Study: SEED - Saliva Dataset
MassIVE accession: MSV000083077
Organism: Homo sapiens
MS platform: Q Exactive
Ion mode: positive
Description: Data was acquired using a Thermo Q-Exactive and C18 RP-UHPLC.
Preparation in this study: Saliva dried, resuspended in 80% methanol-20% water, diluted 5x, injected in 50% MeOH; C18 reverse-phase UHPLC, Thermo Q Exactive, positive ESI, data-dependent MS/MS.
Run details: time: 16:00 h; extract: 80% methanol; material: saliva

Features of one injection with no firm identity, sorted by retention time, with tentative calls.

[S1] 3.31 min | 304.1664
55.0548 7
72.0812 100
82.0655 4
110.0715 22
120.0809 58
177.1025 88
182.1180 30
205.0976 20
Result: Candidate ion formulas, none certain: C16H22N3O3+, score 0.58. Top candidate: [M+H]+ of C16H21N3O3. Under C16H22N3O3+: fragments: 205.0976 C11H13N2O2+, 182.1180 C10H16NO2+, 177.1025 C10H13N2O+, 120.0809 C8H10N+, 110.0715 C5H8N3+, 72.0812 C4H10N+, 55.0548 C4H7+. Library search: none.

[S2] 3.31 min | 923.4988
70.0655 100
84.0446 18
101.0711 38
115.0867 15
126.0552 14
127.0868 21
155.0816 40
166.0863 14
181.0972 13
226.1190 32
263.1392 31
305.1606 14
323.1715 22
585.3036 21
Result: Ion C45H67N10O11+, likely [M+H]+ of C45H66N10O11; structure open. Class: Polypeptides. Estimated probability 0.86.
Assigned peaks: m/z 70.0655 C4H8N+; m/z 84.0446 C4H6NO+; m/z 101.0711 C4H9N2O+; m/z 115.0867 C5H11N2O+; m/z 126.0552 C6H8NO2+; m/z 127.0868 C6H11N2O+; m/z 155.0816 C7H11N2O2+; m/z 166.0863 C9H12NO2+; m/z 181.0972 C9H13N2O2+; m/z 226.1190 C10H16N3O3+; m/z 263.1392 C14H19N2O3+

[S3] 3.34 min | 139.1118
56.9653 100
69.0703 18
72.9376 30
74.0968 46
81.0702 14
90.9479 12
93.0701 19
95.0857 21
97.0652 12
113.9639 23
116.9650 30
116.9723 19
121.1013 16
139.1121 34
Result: Composition C9H15O+; not identified further. Much of the strong signal is not assigned to this ion.

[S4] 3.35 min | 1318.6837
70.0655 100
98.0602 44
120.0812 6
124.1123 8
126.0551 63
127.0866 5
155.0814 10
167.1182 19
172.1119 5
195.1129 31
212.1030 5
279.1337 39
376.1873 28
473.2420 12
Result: Low-mass fragments fit 167.1182 C9H15N2O+, 127.0866 C6H11N2O+, 126.0551 C6H8NO2+, 124.1123 C8H14N+, 120.0812 C8H10N+, 98.0602 C5H8NO+, 70.0655 C4H8N+. Possible markers: 70.0655 (proline immonium). No formula scored well. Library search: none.

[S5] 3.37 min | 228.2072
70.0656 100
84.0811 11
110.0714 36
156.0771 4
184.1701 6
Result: Ion C12H26N3O+, likely [M+H]+ of C12H25N3O; structure open. A better scan would help confirm this. Estimated probability 0.78.
Assigned peaks: m/z 70.0656 C4H8N+; m/z 84.0811 C5H10N+; m/z 110.0714 C5H8N3+; m/z 184.1701 C11H22NO+ (loss of CH4N2)

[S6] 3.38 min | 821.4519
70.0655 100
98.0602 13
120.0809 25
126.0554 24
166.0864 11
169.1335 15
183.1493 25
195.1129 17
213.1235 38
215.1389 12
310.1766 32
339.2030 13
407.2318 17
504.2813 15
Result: Ion C42H61N8O9+, likely [M+H]+ of C42H60N8O9; structure open. Class: Polypeptides. Estimated probability 0.79.
Assigned peaks: m/z 70.0655 C4H8N+; m/z 98.0602 C5H8NO+; m/z 120.0809 C8H10N+; m/z 126.0554 C6H8NO2+; m/z 166.0864 C9H12NO2+; m/z 169.1335 C9H17N2O+; m/z 183.1493 C10H19N2O+; m/z 195.1129 C10H15N2O2+; m/z 213.1235 C10H17N2O3+; m/z 215.1389 C10H19N2O3+; m/z 504.2813 C25H38N5O6+

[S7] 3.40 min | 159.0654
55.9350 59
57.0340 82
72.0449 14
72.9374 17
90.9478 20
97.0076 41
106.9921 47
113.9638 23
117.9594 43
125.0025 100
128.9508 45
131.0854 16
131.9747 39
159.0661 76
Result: Tentative composition C7H11O4+. A better scan would help confirm this.

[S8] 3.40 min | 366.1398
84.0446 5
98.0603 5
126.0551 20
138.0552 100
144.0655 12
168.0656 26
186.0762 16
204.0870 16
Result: Tentatively Gal.beta.1-4GlcNAc, CC(=O)NC1C(O)OC(CO)C(OC2OC(CO)C(O)C(O)C2O)C1O or a related isomer (C14H25NO11, [M+H-H2O]+). Class: Organooxygen compounds. Estimated probability 0.66.
Possible structures for C14H25NO11 [M+H-H2O]+ (probability): Gal.beta.1-4GlcNAc, CC(=O)NC1C(O)OC(CO)C(OC2OC(CO)C(O)C(O)C2O)C1O 66%; Glycan Lacto-N-biose, CC(=O)NC1C(O)OC(CO)C(O)C1OC1OC(CO)C(O)C(O)C1O 6%; something else 28%
Assigned peaks: m/z 84.0446 C4H6NO+; m/z 98.0603 C5H8NO+; m/z 126.0551 C6H8NO2+; m/z 138.0552 C7H8NO2+; m/z 144.0655 C6H10NO3+; m/z 168.0656 C8H10NO3+; m/z 186.0762 C8H12NO4+; m/z 204.0870 C8H14NO5+

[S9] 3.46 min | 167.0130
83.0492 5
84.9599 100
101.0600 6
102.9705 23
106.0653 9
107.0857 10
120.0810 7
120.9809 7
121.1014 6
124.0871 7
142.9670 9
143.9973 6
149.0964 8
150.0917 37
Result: Reads as calcium adduct ion (CaC5H7N2O2+). A better scan would help confirm this. Estimated probability 0.84.

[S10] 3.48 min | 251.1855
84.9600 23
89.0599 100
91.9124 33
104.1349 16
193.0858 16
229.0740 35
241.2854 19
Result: Ion C12H27O5+, likely [M+H]+ of C12H26O5; structure open.

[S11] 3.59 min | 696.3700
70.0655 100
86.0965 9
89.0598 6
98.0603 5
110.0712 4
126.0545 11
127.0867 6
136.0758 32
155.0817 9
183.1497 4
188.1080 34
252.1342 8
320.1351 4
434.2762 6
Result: Ion C35H50N7O8+, likely [M+H]+ of C35H49N7O8; structure open. Class: Carboxylic acids and derivatives. Estimated probability 0.88.
Assigned peaks: m/z 70.0655 C4H8N+; m/z 86.0965 C5H12N+; m/z 98.0603 C5H8NO+; m/z 110.0712 C5H8N3+; m/z 126.0545 C6H8NO2+; m/z 127.0867 C6H11N2O+; m/z 136.0758 C8H10NO+; m/z 155.0817 C7H11N2O2+; m/z 183.1497 C10H19N2O+; m/z 188.1080 C12H14NO+; m/z 252.1342 C12H18N3O3+

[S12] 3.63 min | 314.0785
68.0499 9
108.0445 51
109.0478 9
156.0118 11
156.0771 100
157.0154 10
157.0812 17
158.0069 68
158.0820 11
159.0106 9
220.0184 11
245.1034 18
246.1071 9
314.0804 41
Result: Low-mass fragments fit 158.0820 C7H12NO3+, 156.0771 C6H10N3O2+, 108.0445 C6H6NO+, 68.0499 C4H6N+. No formula scored well. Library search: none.

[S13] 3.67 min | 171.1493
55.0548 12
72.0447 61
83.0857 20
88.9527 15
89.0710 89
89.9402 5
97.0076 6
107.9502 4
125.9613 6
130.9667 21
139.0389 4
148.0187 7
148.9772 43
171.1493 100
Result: Tentatively 3-Cyclohexyl-1,1-dimethylurea, CN(C)C(=O)NC1CCCCC1 (C9H18N2O, [M+H]+). Estimated probability 0.59.
Possible structures for C9H18N2O [M+H]+ (probability): 3-Cyclohexyl-1,1-dimethylurea, CN(C)C(=O)NC1CCCCC1 59%; something else 41%
Assigned peaks: m/z 55.0548 C4H7+; m/z 72.0447 C3H6NO+ (loss of C6H13N); m/z 83.0857 C6H11+ (loss of C3H8N2O); m/z 89.0710 C3H9N2O+ (loss of C6H10); m/z 171.1493 C9H19N2O+ (precursor)

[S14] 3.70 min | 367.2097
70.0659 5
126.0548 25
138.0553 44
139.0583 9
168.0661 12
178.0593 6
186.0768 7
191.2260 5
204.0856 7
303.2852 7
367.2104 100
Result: Low-mass fragments fit 138.0553 C7H8NO2+, 70.0659 C4H8N+. No formula scored well. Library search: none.

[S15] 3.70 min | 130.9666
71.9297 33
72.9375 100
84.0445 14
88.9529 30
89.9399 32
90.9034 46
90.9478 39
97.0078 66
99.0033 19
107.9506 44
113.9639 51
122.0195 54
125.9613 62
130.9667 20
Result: Reads as iron adduct ion (FeC2H5NO2+). Estimated probability 0.97.

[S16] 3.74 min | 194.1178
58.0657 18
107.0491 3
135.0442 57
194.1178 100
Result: Tentatively (4-carboxyphenyl)methyl-trimethylazanium, C[N+](C)(C)Cc1ccc(C(=O)O)cc1 (C11H16NO2, [M]+). Estimated probability 0.58.
Possible structures for C11H16NO2 [M]+ (probability): (4-carboxyphenyl)methyl-trimethylazanium, C[N+](C)(C)Cc1ccc(C(=O)O)cc1 58%; (3-carboxyphenyl)methyl-trimethylazanium, C[N+](C)(C)Cc1cccc(C(=O)O)c1 6%; something else 36%
Assigned peaks: m/z 58.0657 C3H8N+; m/z 107.0491 C7H7O+ (loss of C4H9NO); m/z 135.0442 C8H7O2+ (loss of C3H9N); m/z 194.1178 C11H16NO2+ (precursor)

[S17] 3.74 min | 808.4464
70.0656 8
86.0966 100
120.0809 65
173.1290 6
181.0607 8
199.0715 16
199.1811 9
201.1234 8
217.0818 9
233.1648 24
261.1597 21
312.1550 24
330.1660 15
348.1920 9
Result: Ion C38H62N7O12+, likely [M+H]+ of C38H61N7O12; structure open. Estimated probability 0.87.
Assigned peaks: m/z 70.0656 C4H8N+; m/z 86.0966 C5H12N+; m/z 120.0809 C8H10N+; m/z 173.1290 C8H17N2O2+; m/z 181.0607 C8H9N2O3+; m/z 199.0715 C8H11N2O4+; m/z 199.1811 C11H23N2O+; m/z 201.1234 C9H17N2O3+; m/z 217.0818 C8H13N2O5+; m/z 233.1648 C14H21N2O+; m/z 261.1597 C15H21N2O2+; m/z 312.1550 C14H22N3O5+; m/z 330.1660 C14H24N3O6+; m/z 348.1920 C18H26N3O4+

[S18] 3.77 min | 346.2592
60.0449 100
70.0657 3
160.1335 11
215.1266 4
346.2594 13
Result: Tentative composition C18H36NO5+. Estimated probability 0.77.
Assigned peaks: m/z 60.0449 C2H6NO+; m/z 160.1335 C8H18NO2+; m/z 346.2594 C18H36NO5+ (precursor)

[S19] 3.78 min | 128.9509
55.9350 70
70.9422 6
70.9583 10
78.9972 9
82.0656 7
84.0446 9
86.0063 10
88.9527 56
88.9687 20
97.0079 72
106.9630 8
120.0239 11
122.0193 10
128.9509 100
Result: Likely inorganic or metal-containing ion. Estimated probability 0.80.

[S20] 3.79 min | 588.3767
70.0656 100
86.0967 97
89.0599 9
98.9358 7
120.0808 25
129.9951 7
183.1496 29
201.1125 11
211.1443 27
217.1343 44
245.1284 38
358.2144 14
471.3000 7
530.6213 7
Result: Tentatively CCC(C)C(NC(=O)C1CCCN1C(=O)C(N)Cc1ccccc1)C(=O)NC(CC(C)C)C(=O)NC(C(=O)O)C(C)C or a related isomer (C31H49N5O6, [M+H]+). Class: Polypeptides. Estimated probability 0.53.
Possible structures for C31H49N5O6 [M+H]+ (probability): CCC(C)C(NC(=O)C(NC(=O)C1CCCN1C(=O)C(N)Cc1ccccc1)C(C)CC)C(=O)NC(C(=O)O)C(C)C 30%; CCC(C)C(NC(=O)C1CCCN1C(=O)C(N)Cc1ccccc1)C(=O)NC(CC(C)C)C(=O)NC(C(=O)O)C(C)C 8%; something else 62%
Assigned peaks: m/z 70.0656 C4H8N+; m/z 86.0967 C5H12N+; m/z 120.0808 C8H10N+; m/z 183.1496 C10H19N2O+; m/z 201.1125 C10H17O4+; m/z 211.1443 C11H19N2O2+; m/z 217.1343 C13H17N2O+; m/z 245.1284 C14H17N2O2+

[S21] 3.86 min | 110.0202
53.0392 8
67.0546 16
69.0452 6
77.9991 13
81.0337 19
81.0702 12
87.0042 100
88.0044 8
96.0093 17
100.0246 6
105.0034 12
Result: Reads as magnesium adduct ion (MgC2H4N3O+). A better scan would help confirm this. Estimated probability 0.89.

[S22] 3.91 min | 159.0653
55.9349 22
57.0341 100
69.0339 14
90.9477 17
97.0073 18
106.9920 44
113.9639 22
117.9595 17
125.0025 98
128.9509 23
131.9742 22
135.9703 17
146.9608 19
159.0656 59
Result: Composition C7H11O4+; not identified further. A better scan would help confirm this.

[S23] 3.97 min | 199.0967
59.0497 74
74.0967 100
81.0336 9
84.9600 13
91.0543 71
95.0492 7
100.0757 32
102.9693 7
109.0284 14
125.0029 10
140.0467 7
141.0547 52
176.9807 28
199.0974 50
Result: Ion C10H15O4+, likely [M+H]+ of C10H14O4; structure open. Estimated probability 0.80.
Assigned peaks: m/z 59.0497 C3H7O+; m/z 81.0336 C5H5O+; m/z 91.0543 C7H7+; m/z 95.0492 C6H7O+; m/z 109.0284 C6H5O2+ (loss of C4H10O2); m/z 141.0547 C7H9O3+ (loss of C3H6O); m/z 199.0974 C10H15O4+ (precursor)

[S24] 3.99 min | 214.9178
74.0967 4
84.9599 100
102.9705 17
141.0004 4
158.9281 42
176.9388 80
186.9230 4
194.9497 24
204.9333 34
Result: Likely inorganic or metal-containing ion. Estimated probability 0.80.

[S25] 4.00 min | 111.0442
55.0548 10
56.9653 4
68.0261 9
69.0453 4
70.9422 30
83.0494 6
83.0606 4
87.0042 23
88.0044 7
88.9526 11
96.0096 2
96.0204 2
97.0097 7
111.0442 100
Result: Ion C6H7O2+, likely [M+H]+ of C6H6O2; structure open.

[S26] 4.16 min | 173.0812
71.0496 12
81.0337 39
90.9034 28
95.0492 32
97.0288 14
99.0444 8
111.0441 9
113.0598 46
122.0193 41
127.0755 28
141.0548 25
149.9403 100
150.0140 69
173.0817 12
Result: Tentative composition C8H13O4+. Much of the strong signal is not assigned to this ion.

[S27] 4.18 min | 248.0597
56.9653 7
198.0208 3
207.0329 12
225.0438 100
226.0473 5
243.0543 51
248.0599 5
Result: Likely siloxane background ion. Estimated probability 0.95.

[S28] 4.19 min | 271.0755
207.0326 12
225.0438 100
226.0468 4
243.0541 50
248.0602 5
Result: Likely siloxane background ion. Estimated probability 0.95.

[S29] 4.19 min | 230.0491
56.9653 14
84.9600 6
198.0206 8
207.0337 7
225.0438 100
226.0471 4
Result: Likely siloxane background ion. Estimated probability 0.95.
